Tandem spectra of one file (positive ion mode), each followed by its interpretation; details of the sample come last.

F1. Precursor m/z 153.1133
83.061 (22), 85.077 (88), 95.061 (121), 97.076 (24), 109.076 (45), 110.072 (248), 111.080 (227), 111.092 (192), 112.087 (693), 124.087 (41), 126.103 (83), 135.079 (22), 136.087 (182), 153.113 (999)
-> Mass differences fit HCN to 126.103. Fragments with one fitting formula: 112.087 C5H10N3+, 111.092 C6H11N2+, 110.072 C5H8N3+, 109.076 C6H9N2+, 95.061 C5H7N2+, 85.077 C4H9N2+. Commonly read as 110.072 (histidine immonium), though other structures fit. Retention 577 s.

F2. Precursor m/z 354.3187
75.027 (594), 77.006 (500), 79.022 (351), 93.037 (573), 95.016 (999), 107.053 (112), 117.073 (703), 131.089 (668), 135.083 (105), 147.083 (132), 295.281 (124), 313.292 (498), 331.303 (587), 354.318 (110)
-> Not annotated. Retention 578 s.

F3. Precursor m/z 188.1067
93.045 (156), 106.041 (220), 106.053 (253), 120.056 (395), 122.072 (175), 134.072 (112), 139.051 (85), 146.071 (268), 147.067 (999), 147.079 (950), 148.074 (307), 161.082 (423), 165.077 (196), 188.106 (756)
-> Fragments with one fitting formula: 161.082 C7H13O4+, 120.056 C6H6N3+. Retention 578 s.

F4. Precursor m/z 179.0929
95.061 (343, C5H7N2+ loss of C3H4N2O), 110.072 (55, C5H8N3+ loss of C3H3NO), 111.092 (34), 120.056 (58, C6H6N3+ loss of C2H5NO), 136.087 (67), 137.082 (999, C6H9N4+ loss of C2H2O), 137.107 (33), 138.103 (84), 161.082 (34), 162.102 (45), 179.093 (130, precursor)
-> Likely formula C8H10N4O ([M+H]+, ion C8H11N4O+). Confidence 0.79. Retention 578 s.
Structure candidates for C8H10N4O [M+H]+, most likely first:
  CC(=O)Nc1c(C#N)c(C)nn1C (in silico): 11%
  something else: 89%

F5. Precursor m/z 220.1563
109.077 (334, C6H9N2+), 110.072 (265, C5H8N3+), 111.092 (999, C6H11N2+), 112.087 (316, C5H10N3+), 136.087 (365), 137.082 (285, C6H9N4+ loss of C5H9N), 137.108 (284, C8H13N2+ loss of C3H5N3), 161.082 (245), 162.103 (245, C9H12N3+ loss of C2H6N2), 177.113 (464), 178.109 (220, C8H12N5+ loss of C3H6), 179.093 (486), 203.129 (326), 220.156 (779, precursor)
-> Best ion formula, uncertain: C11H18N5+. This ion alone may not settle the call. Confidence 0.82. Retention 579 s.

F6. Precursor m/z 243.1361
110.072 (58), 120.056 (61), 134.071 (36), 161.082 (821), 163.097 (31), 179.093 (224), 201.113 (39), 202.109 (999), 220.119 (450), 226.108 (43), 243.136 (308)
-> Best ion formula, uncertain: C12H15N6+. This ion alone may not settle the call. Retention 579 s.

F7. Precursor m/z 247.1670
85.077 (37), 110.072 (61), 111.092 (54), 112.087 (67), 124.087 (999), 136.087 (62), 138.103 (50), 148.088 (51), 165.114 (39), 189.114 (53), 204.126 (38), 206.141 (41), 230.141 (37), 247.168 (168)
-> Best ion formula, uncertain: C11H23N2O4+. Retention 580 s.

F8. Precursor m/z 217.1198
85.051 (267), 110.072 (404, C5H8N3+), 111.079 (117), 123.067 (102, C5H7N4+ loss of C5H6N2), 133.076 (378, C8H9N2+ loss of C2H4N4), 134.071 (123), 135.067 (87, C6H7N4+ loss of C4H6N2), 149.082 (106), 158.071 (584, C9H8N3+ loss of CH5N3), 175.098 (732), 176.092 (96), 177.101 (69), 200.093 (75), 217.120 (999, precursor)
-> Likely formula C10H12N6 ([M+H]+, ion C10H13N6+). Confidence 0.77. Retention 580 s.

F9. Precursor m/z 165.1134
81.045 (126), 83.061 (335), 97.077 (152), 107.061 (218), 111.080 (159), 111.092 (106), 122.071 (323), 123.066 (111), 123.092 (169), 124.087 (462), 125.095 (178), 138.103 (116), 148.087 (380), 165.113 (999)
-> Possibly a dimer of the ion at 83.061. Mass differences fit NH3 to 148.087, HCN to 138.103, C3H6 to 123.066. Fragments with one fitting formula: 111.092 C6H11N2+, 107.061 C6H7N2+, 97.077 C5H9N2+, 83.061 C4H7N2+, 81.045 C4H5N2+. Retention 580 s.

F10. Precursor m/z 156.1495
81.070 (51, C6H9+ loss of C2H9N3), 85.077 (55, C4H9N2+ loss of C4H9N), 96.081 (67, C6H10N+ loss of C2H8N2), 97.077 (81, C5H9N2+ loss of C3H9N), 98.097 (864, C6H12N+ loss of C2H6N2), 110.072 (999), 111.092 (172, C6H11N2+ loss of C2H7N), 112.087 (66, C5H10N3+ loss of C3H8), 113.071 (85), 113.108 (210, C6H13N2+ loss of C2H5N), 115.106 (59), 139.087 (50), 139.123 (248, C8H15N2+ loss of NH3), 156.150 (184, precursor)
-> Likely formula C8H17N3 ([M+H]+, ion C8H18N3+). Confidence 0.82. Retention 581 s.

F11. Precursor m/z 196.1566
85.077 (366, C4H9N2+), 97.077 (150, C5H9N2+ loss of C4H9N3), 109.076 (148, C6H9N2+ loss of C3H9N3), 110.072 (228, C5H8N3+ loss of C4H10N2), 111.092 (350, C6H11N2+ loss of C3H7N3), 112.087 (999, C5H10N3+ loss of C4H8N2), 113.108 (292, C6H13N2+ loss of C3H5N3), 114.103 (347, C5H12N3+ loss of C4H6N2), 137.107 (169, C8H13N2+ loss of CH5N3), 138.102 (618, C7H12N3+ loss of C2H6N2), 153.113 (222), 155.129 (297, C7H15N4+ loss of C2H3N), 179.129 (376, C9H15N4+ loss of NH3), 196.157 (451, precursor)
-> Best ion formula, uncertain: C9H18N5+. Confidence 0.73. Retention 582 s.

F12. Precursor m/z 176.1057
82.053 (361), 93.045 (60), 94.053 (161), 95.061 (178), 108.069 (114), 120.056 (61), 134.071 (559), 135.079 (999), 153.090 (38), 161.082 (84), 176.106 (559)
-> Fragments with one fitting formula: 161.082 C7H13O4+, 120.056 C6H6N3+. Retention 582 s.

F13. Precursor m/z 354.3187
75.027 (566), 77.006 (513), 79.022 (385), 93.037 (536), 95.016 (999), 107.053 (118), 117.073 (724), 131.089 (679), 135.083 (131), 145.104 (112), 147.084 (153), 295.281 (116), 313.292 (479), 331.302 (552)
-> Unassigned. Retention 583 s.

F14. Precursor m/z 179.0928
95.061 (345, C5H7N2+ loss of C3H4N2O), 97.077 (51, C5H9N2+ loss of C3H2N2O), 109.076 (39), 110.072 (79, C5H8N3+ loss of C3H3NO), 111.092 (77, C6H11N2+ loss of C2N2O), 112.088 (40), 120.056 (64, C6H6N3+ loss of C2H5NO), 121.076 (42, C7H9N2+ loss of CH2N2O), 136.087 (158), 137.082 (999, C6H9N4+ loss of C2H2O), 137.106 (73), 138.103 (193), 162.102 (99), 179.093 (142, precursor)
-> Likely formula C8H10N4O ([M+H]+, ion C8H11N4O+). Confidence 0.81. Retention 583 s.

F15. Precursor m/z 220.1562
109.077 (124, C6H9N2+), 110.072 (140, C5H8N3+), 111.092 (999, C6H11N2+), 112.087 (176, C5H10N3+), 136.087 (213), 137.083 (125, C6H9N4+ loss of C5H9N), 137.107 (159, C8H13N2+ loss of C3H5N3), 138.102 (92), 162.103 (125, C9H12N3+ loss of C2H6N2), 177.114 (262), 178.109 (100, C8H12N5+ loss of C3H6), 179.093 (172), 203.129 (124), 220.157 (532, precursor)
-> Best ion formula, uncertain: C11H18N5+. This ion alone may not settle the call. Confidence 0.82. Retention 584 s.

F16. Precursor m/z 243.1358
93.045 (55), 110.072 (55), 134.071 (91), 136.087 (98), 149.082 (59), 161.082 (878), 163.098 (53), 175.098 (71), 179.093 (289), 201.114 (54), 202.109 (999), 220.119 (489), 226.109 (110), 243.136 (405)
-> Ion formula C12H15N6+; adduct and structure open. This ion alone may not settle the call. Retention 585 s.

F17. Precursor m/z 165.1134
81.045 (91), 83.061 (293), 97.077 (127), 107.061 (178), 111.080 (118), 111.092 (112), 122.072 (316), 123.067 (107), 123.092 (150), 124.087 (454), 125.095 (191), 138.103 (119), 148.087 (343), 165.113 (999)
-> Possibly a dimer of the ion at 83.061. Mass differences fit NH3 to 148.087, HCN to 138.103, C3H6 to 123.067. Fragments with one fitting formula: 123.092 C7H11N2+, 111.092 C6H11N2+, 107.061 C6H7N2+, 97.077 C5H9N2+, 83.061 C4H7N2+, 81.045 C4H5N2+. Retention 586 s.

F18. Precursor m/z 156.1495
81.071 (61, C6H9+ loss of C2H9N3), 85.077 (51, C4H9N2+ loss of C4H9N), 96.081 (68, C6H10N+ loss of C2H8N2), 97.077 (106, C5H9N2+ loss of C3H9N), 98.097 (974, C6H12N+ loss of C2H6N2), 110.072 (999), 111.092 (208, C6H11N2+ loss of C2H7N), 112.087 (77, C5H10N3+ loss of C3H8), 113.071 (103), 113.108 (203, C6H13N2+ loss of C2H5N), 114.103 (64, C5H12N3+ loss of C3H6), 115.106 (68), 139.123 (240, C8H15N2+ loss of NH3), 156.150 (198, precursor)
-> Likely formula C8H17N3 ([M+H]+, ion C8H18N3+). Confidence 0.82. Retention 586 s.

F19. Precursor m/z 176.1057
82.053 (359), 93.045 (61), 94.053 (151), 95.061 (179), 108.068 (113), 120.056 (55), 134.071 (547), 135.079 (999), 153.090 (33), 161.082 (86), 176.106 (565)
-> Fragments with one fitting formula: 161.082 C7H13O4+, 120.056 C6H6N3+. Retention 587 s.

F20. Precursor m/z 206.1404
97.076 (317, C5H9N2+), 110.072 (276, C5H8N3+ loss of C5H8N2), 111.092 (228, C6H11N2+ loss of C4H5N3), 112.087 (270, C5H10N3+ loss of C5H6N2), 122.072 (296), 123.092 (267, C7H11N2+ loss of C3H5N3), 124.087 (204), 148.087 (365, C8H10N3+ loss of C2H6N2), 163.098 (418), 164.093 (238, C7H10N5+ loss of C3H6), 164.118 (247), 165.113 (284), 189.114 (376), 206.141 (999, precursor)
-> Best ion formula, uncertain: C10H16N5+. A better scan would help confirm this. Confidence 0.59. Retention 588 s.

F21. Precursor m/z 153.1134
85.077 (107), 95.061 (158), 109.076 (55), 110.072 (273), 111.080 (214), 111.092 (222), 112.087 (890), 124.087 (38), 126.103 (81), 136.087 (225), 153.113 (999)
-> Fragments with one fitting formula: 112.087 C5H10N3+, 111.092 C6H11N2+, 110.072 C5H8N3+, 109.076 C6H9N2+, 95.061 C5H7N2+, 85.077 C4H9N2+. Commonly read as 110.072 (histidine immonium), though other structures fit. Retention 588 s.

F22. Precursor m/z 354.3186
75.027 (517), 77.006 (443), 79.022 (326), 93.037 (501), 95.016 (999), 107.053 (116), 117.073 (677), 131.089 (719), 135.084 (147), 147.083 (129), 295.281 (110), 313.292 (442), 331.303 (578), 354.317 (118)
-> Unknown. Retention 588 s.

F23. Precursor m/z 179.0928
95.061 (359, C5H7N2+ loss of C3H4N2O), 97.077 (50, C5H9N2+ loss of C3H2N2O), 109.076 (33), 110.072 (78, C5H8N3+ loss of C3H3NO), 111.092 (80, C6H11N2+ loss of C2N2O), 120.056 (55, C6H6N3+ loss of C2H5NO), 121.076 (45, C7H9N2+ loss of CH2N2O), 136.087 (143), 137.082 (999, C6H9N4+ loss of C2H2O), 137.106 (66), 138.103 (185), 161.082 (38), 162.102 (97), 179.093 (140, precursor)
-> Likely formula C8H10N4O ([M+H]+, ion C8H11N4O+). Confidence 0.81. Retention 589 s.

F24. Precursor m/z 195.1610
85.077 (288, C4H9N2+), 97.076 (285, C5H9N2+ loss of C5H10N2), 109.076 (356, C6H9N2+ loss of C4H10N2), 110.072 (316, C5H8N3+ loss of C5H11N), 111.092 (765, C6H11N2+ loss of C4H8N2), 123.067 (478, C5H7N4+ loss of C5H12), 124.087 (308), 136.087 (341), 137.107 (913, C8H13N2+ loss of C2H6N2), 149.082 (673), 150.066 (255), 152.118 (439), 178.133 (625), 195.161 (999, precursor)
-> Likely formula C10H18N4 ([M+H]+, ion C10H19N4+). Confidence 0.79. Retention 590 s.

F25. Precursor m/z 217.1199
85.051 (330), 110.072 (641, C5H8N3+), 111.079 (214), 123.067 (146, C5H7N4+ loss of C5H6N2), 133.076 (511, C8H9N2+ loss of C2H4N4), 134.072 (224), 135.067 (105, C6H7N4+ loss of C4H6N2), 149.082 (149), 158.071 (896, C9H8N3+ loss of CH5N3), 175.098 (893, C9H11N4+ loss of CH2N2), 176.093 (221, C8H10N5+ loss of C2H3N), 177.100 (152), 200.093 (147), 217.120 (999, precursor)
-> Likely formula C10H12N6 ([M+H]+, ion C10H13N6+). Confidence 0.77. Retention 591 s.

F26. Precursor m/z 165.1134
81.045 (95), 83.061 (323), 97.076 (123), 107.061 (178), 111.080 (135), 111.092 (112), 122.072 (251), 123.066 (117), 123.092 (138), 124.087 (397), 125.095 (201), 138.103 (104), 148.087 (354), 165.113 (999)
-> Possibly a dimer of the ion at 83.061. Mass differences fit NH3 to 148.087, HCN to 138.103, C3H6 to 123.066. Fragments with one fitting formula: 123.092 C7H11N2+, 111.092 C6H11N2+, 107.061 C6H7N2+, 97.076 C5H9N2+, 83.061 C4H7N2+, 81.045 C4H5N2+. Retention 591 s.

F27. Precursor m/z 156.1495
81.071 (46, C6H9+ loss of C2H9N3), 85.077 (50, C4H9N2+ loss of C4H9N), 96.081 (65, C6H10N+ loss of C2H8N2), 97.076 (98, C5H9N2+ loss of C3H9N), 98.097 (813, C6H12N+ loss of C2H6N2), 110.072 (999), 111.092 (165, C6H11N2+ loss of C2H7N), 112.087 (67, C5H10N3+ loss of C3H8), 113.071 (77), 113.108 (183, C6H13N2+ loss of C2H5N), 114.103 (50, C5H12N3+ loss of C3H6), 115.106 (69), 139.123 (222, C8H15N2+ loss of NH3), 156.150 (192, precursor)
-> Likely formula C8H17N3 ([M+H]+, ion C8H18N3+). Confidence 0.82. Retention 592 s.

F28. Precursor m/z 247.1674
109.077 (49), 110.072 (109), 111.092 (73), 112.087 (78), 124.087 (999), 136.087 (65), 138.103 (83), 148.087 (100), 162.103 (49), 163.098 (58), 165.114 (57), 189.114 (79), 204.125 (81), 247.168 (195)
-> Best ion formula, uncertain: C11H23N2O4+. A better scan would help confirm this. Retention 592 s.

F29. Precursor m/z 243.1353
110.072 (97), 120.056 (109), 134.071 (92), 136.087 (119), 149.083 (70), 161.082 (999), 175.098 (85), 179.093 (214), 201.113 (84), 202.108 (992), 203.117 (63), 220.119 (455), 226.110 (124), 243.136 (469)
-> Mass differences fit NH3 to 226.110. Fragments with one fitting formula: 161.082 C7H13O4+, 120.056 C6H6N3+, 110.072 C5H8N3+. Retention 592 s.

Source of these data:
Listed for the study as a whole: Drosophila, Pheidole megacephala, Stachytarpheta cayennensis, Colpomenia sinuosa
MS platform: Q Exactive
Method: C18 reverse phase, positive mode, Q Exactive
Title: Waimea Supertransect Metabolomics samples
